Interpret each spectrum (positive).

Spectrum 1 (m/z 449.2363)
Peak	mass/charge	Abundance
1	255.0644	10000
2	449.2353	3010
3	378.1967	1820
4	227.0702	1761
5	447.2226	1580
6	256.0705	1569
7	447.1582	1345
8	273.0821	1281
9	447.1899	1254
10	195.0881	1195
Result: Composition C20H34N4NaO6+; not identified further. Another ion of the same compound would help confirm this. RT = 4.0 min

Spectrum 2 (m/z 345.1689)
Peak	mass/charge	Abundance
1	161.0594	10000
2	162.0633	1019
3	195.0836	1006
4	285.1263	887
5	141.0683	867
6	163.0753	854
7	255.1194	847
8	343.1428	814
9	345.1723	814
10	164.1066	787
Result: Best ion formula, uncertain: C20H25O5+. This scan alone may not settle the call. RT = 4.2 min

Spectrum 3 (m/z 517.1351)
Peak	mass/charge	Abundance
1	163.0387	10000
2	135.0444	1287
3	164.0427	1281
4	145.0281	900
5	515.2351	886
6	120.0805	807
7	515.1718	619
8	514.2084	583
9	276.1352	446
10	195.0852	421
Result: Likely Isochlorogenic acid A, O=C(C=Cc1ccc(O)c(O)c1)OC1CC(O)(C(=O)O)CC(OC(=O)C=Cc2ccc(O)c(O)c2)C1O or a close isomer (C25H24O12, [M+H]+). Likely class: Organooxygen compounds. This scan alone may not settle the call. RT = 3.9 min.
Structure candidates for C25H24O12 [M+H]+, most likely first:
  Isochlorogenic acid A, O=C(C=Cc1ccc(O)c(O)c1)OC1CC(O)(C(=O)O)CC(OC(=O)C=Cc2ccc(O)c(O)c2)C1O: 0.34
  3,4-di-O-caffeoylquinic acid, O=C(C=Cc1ccc(O)c(O)c1)OC1CC(O)(C(=O)O)CC(O)C1OC(=O)C=Cc1ccc(O)c(O)c1: 0.14
  Cynarin, O=C(C=Cc1ccc(O)c(O)c1)OC1CC(OC(=O)C=Cc2ccc(O)c(O)c2)(C(=O)O)CC(O)C1O: 0.10
  1,4-Dicaffeoylquinic acid, O=C(C=Cc1ccc(O)c(O)c1)OC1C(O)CC(OC(=O)C=Cc2ccc(O)c(O)c2)(C(=O)O)CC1O: 0.05
  none of these: 0.37

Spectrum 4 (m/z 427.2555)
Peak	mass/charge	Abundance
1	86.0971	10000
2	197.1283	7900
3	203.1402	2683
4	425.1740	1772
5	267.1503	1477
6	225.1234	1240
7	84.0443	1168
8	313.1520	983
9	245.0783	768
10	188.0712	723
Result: C20H35N4O6+; most likely C20H34N4O6 as [M+H]+. No structure assigned. RT = 4.0 min.
Structure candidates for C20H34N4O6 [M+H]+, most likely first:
  CC(C)CC(NC(=O)C(CC(C)C)NC(=O)C1CCC(=O)N1)C(=O)NC(C)C(=O)O (in silico): 0.07
  CCC(C)C(NC(=O)C1CCC(=O)N1)C(=O)NC(C(=O)NC(C)C(=O)O)C(C)CC (in silico): 0.05
  CCC(C)C(NC(=O)C1CCC(=O)N1)C(=O)NC(CC(C)C)C(=O)NC(C)C(=O)O (in silico): 0.03
  none of these: 0.85

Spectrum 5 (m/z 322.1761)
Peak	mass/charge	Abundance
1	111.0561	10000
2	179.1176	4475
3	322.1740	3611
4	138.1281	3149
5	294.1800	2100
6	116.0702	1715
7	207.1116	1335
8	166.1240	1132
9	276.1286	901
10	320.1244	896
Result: Losses from the precursor: CO to 294.1800. C16H24N3O4+; most likely C16H23N3O4 as [M+H]+. No structure assigned. RT = 4.2 min

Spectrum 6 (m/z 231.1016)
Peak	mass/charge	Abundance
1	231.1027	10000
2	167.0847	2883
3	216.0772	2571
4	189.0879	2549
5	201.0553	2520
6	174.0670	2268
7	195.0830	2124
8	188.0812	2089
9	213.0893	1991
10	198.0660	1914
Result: Losses from the precursor: CH2O2 + H2O to 167.0847. Best ion formula, uncertain: C14H15O3+. This scan alone may not settle the call. RT = 4.1 min

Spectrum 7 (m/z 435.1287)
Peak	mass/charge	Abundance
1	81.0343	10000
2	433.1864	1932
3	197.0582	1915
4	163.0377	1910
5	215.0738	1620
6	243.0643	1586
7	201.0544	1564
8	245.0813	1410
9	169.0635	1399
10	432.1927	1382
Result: No annotation. RT = 3.9 min

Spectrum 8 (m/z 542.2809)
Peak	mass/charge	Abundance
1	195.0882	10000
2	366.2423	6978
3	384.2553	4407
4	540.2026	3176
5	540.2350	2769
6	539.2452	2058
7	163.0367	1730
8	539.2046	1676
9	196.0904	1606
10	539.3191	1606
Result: Unknown. RT = 3.9 min

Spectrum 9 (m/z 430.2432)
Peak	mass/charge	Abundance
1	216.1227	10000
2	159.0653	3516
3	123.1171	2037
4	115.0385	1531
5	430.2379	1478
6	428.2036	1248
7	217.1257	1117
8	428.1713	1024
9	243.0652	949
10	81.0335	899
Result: [M+H]+ of C21H35NO8, probably COC(=O)CCC(=O)OCCN1C(C)(C)CC(OC(=O)CCC(=O)OC)CC1(C)C. This scan alone may not settle the call. RT = 3.9 min.
Structure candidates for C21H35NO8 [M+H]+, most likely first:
  COC(=O)CCC(=O)OCCN1C(C)(C)CC(OC(=O)CCC(=O)OC)CC1(C)C: 0.71
  none of these: 0.29

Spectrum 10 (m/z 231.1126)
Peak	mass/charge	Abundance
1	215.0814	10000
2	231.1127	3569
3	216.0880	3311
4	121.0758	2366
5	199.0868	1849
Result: Losses from the precursor: CH4O to 199.0868. C13H15N2O2+; most likely C13H14N2O2 as [M+H]+. No structure assigned. RT = 4.0 min.
Structure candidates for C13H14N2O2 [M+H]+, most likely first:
  2-methoxy-4-[(E)-2-(5-methyl-1H-pyrazol-3-yl)ethenyl]phenol, COc1cc(C=Cc2cc(C)[nH]n2)ccc1O: 0.08
  3-methoxy-4-[(E)-2-(5-methyl-1H-pyrazol-3-yl)ethenyl]phenol, COc1cc(O)ccc1C=Cc1cc(C)[nH]n1: 0.05
  2-methoxy-5-[2-(5-methyl-1H-pyrazol-3-yl)ethenyl]phenol, COc1ccc(C=Cc2cc(C)[nH]n2)cc1O: 0.04
  none of these: 0.83

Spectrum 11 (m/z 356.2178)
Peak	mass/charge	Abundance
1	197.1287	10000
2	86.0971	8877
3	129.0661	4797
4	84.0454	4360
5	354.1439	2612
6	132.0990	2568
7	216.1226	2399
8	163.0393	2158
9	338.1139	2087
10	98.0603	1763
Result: C17H30N3O5+; most likely C17H29N3O5 as [M+H]+. No structure assigned. RT = 4.0 min

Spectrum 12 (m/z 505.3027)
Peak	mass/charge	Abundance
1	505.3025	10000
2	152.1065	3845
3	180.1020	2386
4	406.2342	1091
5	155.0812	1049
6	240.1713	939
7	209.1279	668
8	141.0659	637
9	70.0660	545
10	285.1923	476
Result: C26H41N4O6+; most likely C26H40N4O6 as [M+H]+. No structure assigned. This scan alone may not settle the call. RT = 4.1 min

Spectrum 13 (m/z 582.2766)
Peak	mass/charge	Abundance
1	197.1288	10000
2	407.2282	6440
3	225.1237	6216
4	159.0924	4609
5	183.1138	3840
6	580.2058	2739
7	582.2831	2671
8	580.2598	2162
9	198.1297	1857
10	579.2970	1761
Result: No confident match or formula. RT = 4.3 min

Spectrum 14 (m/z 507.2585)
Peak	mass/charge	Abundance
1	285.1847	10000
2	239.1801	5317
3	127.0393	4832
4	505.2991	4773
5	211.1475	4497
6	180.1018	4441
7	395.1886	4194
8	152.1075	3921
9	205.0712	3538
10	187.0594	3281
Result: C27H39O9+; most likely C27H38O9 as [M+H]+. No structure assigned. RT = 4.3 min

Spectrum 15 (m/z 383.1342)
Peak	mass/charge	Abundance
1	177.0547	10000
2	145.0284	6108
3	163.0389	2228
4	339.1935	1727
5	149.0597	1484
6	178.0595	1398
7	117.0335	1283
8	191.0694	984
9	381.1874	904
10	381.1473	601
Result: [M+H]+ of C18H22O9; a weak lead is Methyl 3-O-feruloylquinate, COC(=O)C1(O)CC(O)C(O)C(OC(=O)C=Cc2ccc(O)c(OC)c2)C1 or something close to it. RT = 3.8 min.
Structure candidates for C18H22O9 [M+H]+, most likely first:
  Methyl 3-O-feruloylquinate, COC(=O)C1(O)CC(O)C(O)C(OC(=O)C=Cc2ccc(O)c(OC)c2)C1: 0.19
  COC(=O)C1(O)CC(O)C(OC(=O)C=Cc2ccc(O)c(OC)c2)C(O)C1: 0.11
  none of these: 0.70

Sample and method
Source given for the study: food metagenome
Mass spectrometer: maXis
Extract: ethanol
Method: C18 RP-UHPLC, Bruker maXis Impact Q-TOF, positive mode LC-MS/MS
Material: food and beverage
Dataset: Global Foodomics dataset 3500
